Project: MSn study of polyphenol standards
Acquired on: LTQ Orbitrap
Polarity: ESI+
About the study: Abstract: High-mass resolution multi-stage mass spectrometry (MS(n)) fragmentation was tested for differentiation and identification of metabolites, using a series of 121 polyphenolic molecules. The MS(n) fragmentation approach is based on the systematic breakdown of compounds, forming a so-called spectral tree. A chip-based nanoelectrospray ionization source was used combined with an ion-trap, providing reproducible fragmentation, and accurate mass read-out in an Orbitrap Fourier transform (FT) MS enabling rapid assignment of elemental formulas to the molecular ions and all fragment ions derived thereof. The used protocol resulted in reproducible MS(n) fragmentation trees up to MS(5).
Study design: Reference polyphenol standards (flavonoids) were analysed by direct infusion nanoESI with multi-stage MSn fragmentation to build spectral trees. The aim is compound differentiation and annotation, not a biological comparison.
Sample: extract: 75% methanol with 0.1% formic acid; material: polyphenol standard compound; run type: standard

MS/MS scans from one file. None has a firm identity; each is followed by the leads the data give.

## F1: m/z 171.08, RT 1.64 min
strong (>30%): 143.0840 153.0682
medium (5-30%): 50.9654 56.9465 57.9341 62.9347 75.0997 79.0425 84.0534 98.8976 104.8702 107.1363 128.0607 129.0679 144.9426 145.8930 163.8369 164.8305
Not annotated.

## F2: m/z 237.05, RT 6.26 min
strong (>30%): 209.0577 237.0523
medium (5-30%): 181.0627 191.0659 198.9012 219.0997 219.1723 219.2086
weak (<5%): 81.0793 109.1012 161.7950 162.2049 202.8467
No confident match or formula.

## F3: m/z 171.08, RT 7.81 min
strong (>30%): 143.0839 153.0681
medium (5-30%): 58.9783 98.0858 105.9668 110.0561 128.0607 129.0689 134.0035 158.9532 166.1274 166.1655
Not annotated.

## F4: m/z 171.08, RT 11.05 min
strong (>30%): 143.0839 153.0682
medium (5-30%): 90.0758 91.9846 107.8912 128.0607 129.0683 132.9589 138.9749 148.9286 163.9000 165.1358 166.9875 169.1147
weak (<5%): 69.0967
Unknown.
